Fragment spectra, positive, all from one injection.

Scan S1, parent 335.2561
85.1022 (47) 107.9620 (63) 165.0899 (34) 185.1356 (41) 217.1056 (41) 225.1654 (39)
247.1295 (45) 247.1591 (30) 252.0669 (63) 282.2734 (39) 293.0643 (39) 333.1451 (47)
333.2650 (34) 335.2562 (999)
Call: Composition C19H36NaO3+; not identified further. This ion alone may not settle the call. Observed at 6.7 min.

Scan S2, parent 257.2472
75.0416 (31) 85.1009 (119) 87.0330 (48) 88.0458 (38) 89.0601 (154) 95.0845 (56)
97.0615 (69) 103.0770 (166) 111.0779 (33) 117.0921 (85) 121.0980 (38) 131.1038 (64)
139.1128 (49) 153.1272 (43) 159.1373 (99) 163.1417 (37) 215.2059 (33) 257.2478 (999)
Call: Composition C16H33O2+; not identified further. Observed at 6.8 min.

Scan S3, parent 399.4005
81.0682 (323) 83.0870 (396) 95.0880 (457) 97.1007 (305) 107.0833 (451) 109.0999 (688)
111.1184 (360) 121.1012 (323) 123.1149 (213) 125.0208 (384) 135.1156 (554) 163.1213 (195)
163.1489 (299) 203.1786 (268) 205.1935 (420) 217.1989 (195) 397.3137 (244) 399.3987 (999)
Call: Ion formula probably C29H51+. This scan alone may not settle the call. Much of the strong signal is not assigned to this ion. Observed at 6.8 min.

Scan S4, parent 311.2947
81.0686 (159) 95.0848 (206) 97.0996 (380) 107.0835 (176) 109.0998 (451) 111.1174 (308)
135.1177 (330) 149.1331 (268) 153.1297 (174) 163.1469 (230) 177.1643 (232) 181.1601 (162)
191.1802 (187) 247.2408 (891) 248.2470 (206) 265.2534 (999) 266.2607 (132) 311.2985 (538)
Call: Losses from the precursor: C2H6O to 265.2534. Small ions: 111.1174 C8H15+, 95.0848 C7H11+. No confident formula. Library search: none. Observed at 6.9 min.

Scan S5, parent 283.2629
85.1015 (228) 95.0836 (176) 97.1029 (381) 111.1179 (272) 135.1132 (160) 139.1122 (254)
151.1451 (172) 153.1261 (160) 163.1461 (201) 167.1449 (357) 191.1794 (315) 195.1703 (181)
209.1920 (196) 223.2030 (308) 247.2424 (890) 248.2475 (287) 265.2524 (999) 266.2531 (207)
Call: Composition C18H35O2+; not identified further. This scan alone may not settle the call. Observed at 7.0 min.

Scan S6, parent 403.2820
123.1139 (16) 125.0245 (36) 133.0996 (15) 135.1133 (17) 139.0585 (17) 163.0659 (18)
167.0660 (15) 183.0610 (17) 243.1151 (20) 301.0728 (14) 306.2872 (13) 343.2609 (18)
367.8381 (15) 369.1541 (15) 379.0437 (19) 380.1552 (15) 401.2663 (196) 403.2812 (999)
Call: Ion formula probably C23H40NaO4+. Observed at 7.1 min.

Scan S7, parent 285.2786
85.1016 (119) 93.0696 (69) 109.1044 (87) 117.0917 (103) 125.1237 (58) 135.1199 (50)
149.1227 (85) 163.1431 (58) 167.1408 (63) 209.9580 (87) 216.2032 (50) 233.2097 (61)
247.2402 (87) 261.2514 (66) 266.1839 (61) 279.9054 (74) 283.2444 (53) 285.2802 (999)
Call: C18H37O2+; most likely C18H36O2 as [M+H]+. No structure assigned. Observed at 7.5 min.

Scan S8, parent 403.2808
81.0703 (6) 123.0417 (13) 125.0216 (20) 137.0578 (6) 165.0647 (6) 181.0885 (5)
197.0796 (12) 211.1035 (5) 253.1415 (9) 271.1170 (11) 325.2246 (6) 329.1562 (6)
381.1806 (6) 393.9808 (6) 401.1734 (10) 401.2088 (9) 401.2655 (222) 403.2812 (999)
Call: Ion formula probably C23H40NaO4+. This scan alone may not settle the call. Observed at 7.5 min.

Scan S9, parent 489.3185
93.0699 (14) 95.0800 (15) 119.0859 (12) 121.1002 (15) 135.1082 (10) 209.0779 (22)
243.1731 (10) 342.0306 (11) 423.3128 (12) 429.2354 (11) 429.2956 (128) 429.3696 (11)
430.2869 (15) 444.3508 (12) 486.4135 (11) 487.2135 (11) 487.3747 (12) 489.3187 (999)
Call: Ion formula probably C27H46NaO6+. Estimated probability 0.80. Observed at 7.6 min.
Assigned peaks: 93.0699 C7H9+; 119.0859 C9H11+; 121.1002 C9H13+; 209.0779 C9H14NaO4+; 243.1731 C17H23O+; 429.2956 C25H42NaO4+; 489.3187 C27H46NaO6+ precursor

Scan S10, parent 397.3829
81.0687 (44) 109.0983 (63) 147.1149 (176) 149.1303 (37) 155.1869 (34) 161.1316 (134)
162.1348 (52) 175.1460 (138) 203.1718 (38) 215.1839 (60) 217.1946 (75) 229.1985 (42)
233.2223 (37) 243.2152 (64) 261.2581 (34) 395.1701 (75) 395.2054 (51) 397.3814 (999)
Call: Composition C29H49+; not identified further. Observed at 7.7 min.

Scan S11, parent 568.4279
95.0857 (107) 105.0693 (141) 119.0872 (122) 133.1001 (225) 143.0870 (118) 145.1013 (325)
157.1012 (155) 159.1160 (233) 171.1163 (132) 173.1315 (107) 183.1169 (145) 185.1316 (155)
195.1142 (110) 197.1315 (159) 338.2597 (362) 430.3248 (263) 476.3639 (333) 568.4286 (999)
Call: Small ions: 173.1315 C13H17+, 171.1163 C13H15+, 159.1160 C12H15+, 157.1012 C12H13+, 145.1013 C11H13+, 133.1001 C10H13+, 105.0693 C8H9+, 95.0857 C7H11+. No confident formula. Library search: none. Observed at 7.8 min.

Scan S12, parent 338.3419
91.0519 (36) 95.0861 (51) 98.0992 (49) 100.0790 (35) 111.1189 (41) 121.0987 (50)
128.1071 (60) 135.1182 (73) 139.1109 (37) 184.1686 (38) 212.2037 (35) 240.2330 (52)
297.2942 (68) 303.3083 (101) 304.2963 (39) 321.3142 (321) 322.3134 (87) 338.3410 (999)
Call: A weak lead: FA 22:1 amide, C22H43NO, [M+H]+. Observed at 7.8 min.

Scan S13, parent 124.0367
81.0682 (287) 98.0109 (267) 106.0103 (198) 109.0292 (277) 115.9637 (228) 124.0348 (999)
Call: Ion formula probably C4H7NNaO2+. This scan alone may not settle the call. Observed at 8.0 min.

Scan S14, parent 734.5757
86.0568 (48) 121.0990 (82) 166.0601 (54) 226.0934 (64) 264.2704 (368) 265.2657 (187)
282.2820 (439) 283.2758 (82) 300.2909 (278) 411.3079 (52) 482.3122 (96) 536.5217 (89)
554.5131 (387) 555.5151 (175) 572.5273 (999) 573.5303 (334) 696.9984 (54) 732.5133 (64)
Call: Ion formula probably C40H80NO10+. This scan alone may not settle the call. Observed at 8.0 min.

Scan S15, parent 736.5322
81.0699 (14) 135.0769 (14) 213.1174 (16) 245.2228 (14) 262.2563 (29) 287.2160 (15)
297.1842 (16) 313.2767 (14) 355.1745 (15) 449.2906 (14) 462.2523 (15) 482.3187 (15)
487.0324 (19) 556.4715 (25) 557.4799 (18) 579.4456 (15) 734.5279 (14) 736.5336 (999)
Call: Ion formula probably C40H75NNaO9+. Estimated probability 0.56. Observed at 8.1 min.
Assigned peaks: 81.0699 C6H9+; 135.0769 C7H12NaO+; 297.1842 C20H25O2+; 313.2767 C22H35N+•; 355.1745 C18H27O7+; 556.4715 C34H63NNaO3+; 557.4799 C33H65O6+; 579.4456 C31H63O9+; 736.5336 C40H75NNaO9+ precursor

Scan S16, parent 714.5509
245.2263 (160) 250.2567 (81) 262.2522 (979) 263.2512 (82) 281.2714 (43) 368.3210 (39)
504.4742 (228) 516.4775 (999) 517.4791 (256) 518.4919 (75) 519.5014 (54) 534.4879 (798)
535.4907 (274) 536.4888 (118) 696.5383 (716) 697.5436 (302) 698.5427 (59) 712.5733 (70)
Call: A weak lead: HexCer 34:2;O3, C40H75NO9, [M+H]+. Estimated probability 0.60. Observed at 8.1 min.
Assigned peaks: 245.2263 C18H29+; 262.2522 C18H32N+; 504.4742 C33H62NO2+; 516.4775 C34H62NO2+; 518.4919 C34H64NO2+; 534.4879 C34H64NO3+; 696.5383 C40H74NO8+

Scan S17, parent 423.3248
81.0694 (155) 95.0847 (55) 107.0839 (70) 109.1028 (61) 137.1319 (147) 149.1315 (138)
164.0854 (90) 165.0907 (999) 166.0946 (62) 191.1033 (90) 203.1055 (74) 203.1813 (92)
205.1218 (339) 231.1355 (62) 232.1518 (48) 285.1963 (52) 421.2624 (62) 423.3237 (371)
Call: Composition C29H43O2+; not identified further. This scan alone may not settle the call. Estimated probability 0.96. Observed at 8.2 min.
Assigned peaks: 81.0694 C6H9+; 95.0847 C7H11+; 137.1319 C10H17+; 149.1315 C11H17+; 165.0907 C10H13O2+; 203.1055 C13H15O2+; 205.1218 C13H17O2+; 423.3237 C29H43O2+ precursor
Chance of each structure: Vatiquinone, CC(C)=CCCC(C)=CCCC(C)=CCCC(C)(O)CCC1=C(C)C(=O)C(C)=C(C)C1=O as [M+H-H2O]+, p=30%; CC(C)=CCCC(C)=CC=CC(C)=CCCC1(C)CCc2c(C)c(O)c(C)c(C)c2O1 as [M+H]+, p=12%; not listed, p=58%

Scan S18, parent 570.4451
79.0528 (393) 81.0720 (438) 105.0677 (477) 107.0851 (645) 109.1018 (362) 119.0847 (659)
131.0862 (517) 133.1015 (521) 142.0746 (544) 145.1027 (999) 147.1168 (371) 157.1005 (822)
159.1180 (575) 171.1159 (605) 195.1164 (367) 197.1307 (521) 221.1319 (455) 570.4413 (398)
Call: Small ions: 171.1159 C13H15+, 157.1005 C12H13+, 147.1168 C11H15+, 133.1015 C10H13+, 131.0862 C10H11+, 119.0847 C9H11+, 109.1018 C8H13+, 107.0851 C8H11+. No confident formula. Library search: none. Observed at 8.3 min.

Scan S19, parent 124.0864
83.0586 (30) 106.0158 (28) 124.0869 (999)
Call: Ion formula probably C6H10N3+. This scan alone may not settle the call. Observed at 8.3 min.

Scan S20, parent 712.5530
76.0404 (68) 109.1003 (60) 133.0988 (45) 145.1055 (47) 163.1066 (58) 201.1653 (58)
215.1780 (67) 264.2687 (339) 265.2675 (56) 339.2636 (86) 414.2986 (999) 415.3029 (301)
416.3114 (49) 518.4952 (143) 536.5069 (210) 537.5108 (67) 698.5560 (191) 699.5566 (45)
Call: Ion formula probably C44H74NO6+. Estimated probability 0.52. Observed at 8.4 min.
Assigned peaks: 109.1003 C8H13+; 215.1780 C16H23+; 264.2687 C18H34N+; 414.2986 C26H40NO3+; 518.4952 C34H64NO2+

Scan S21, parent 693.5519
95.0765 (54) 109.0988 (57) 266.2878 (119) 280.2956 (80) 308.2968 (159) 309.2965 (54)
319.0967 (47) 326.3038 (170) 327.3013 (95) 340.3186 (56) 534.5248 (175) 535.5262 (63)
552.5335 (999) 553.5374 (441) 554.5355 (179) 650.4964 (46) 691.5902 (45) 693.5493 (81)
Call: Probably PE-Cer 35:0;O3, C37H77N2O7P, as [M+H]+. Estimated probability 0.87. Observed at 8.4 min.
Assigned peaks: 326.3038 C20H40NO2+; 327.3013 C19H39N2O2+; 340.3186 C21H42NO2+; 534.5248 C35H68NO2+; 552.5335 C35H70NO3+; 693.5493 C37H78N2O7P+ precursor

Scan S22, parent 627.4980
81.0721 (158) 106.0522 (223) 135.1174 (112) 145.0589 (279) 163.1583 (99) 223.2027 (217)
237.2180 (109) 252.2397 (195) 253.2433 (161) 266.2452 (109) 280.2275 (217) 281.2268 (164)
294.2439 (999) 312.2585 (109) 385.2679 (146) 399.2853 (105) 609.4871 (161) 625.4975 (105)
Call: Tentatively NAGlySer 14:0/16:0, CCCCCCCCCCCCCC(=O)OC(CCCCCCCC)CCCCCCC(=O)NCC(=O)NC(CO)C(=O)O or a related isomer (C35H66N2O7, [M+H]+). This scan alone may not settle the call. Estimated probability 0.57. Observed at 8.5 min.
Assigned peaks: 106.0522 C6H6N2+•; 135.1174 C10H15+; 280.2275 C17H30NO2+; 281.2268 C21H29+; 294.2439 C18H32NO2+; 385.2679 C20H37N2O5+; 399.2853 C21H39N2O5+
Chance of each structure for C35H66N2O7 [M+H]+: NAGlySer 14:0/16:0, CCCCCCCCCCCCCC(=O)OC(CCCCCCCC)CCCCCCC(=O)NCC(=O)NC(CO)C(=O)O, p=24%; CCCCCCCCCCCCCCCCCCCC(=O)OC(CCC)CCCCCC(=O)NCC(=O)NC(CO)C(=O)O, p=3%; not listed, p=73%

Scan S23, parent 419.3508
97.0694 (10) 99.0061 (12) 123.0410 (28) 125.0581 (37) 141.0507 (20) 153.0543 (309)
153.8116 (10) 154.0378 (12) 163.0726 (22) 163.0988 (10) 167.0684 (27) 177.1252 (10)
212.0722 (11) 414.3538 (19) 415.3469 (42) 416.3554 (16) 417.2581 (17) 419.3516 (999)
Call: C27H47O3+; most likely C27H46O3 as [M+H]+. No structure assigned. Estimated probability 0.72. Observed at 8.6 min.
Assigned peaks: 153.0543 C8H9O3+; 419.3516 C27H47O3+ precursor

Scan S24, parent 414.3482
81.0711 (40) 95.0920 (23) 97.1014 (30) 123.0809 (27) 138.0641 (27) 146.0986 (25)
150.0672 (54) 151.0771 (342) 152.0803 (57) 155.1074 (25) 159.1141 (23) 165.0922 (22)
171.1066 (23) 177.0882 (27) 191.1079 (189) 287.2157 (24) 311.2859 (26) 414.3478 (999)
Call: Small ions: 123.0809 C8H11O+, 97.1014 C7H13+. No confident formula. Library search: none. Observed at 8.6 min.

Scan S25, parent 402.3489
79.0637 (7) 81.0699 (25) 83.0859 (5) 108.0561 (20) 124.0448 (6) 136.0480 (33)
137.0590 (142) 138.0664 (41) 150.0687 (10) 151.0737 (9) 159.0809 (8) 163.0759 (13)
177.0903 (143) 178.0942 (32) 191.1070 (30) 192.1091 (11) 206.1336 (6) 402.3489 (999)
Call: Small ions: 81.0699 C6H9+. Formula candidates: C23H49NO2P+, score 0.09. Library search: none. Observed at 8.7 min.

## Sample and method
Source: Homo sapiens
Instrument: maXis
Extract: methanol-water (1:1)
Clinical group: liver cirrhosis
Method: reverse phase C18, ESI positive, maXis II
Material: feces
Dataset: twin study
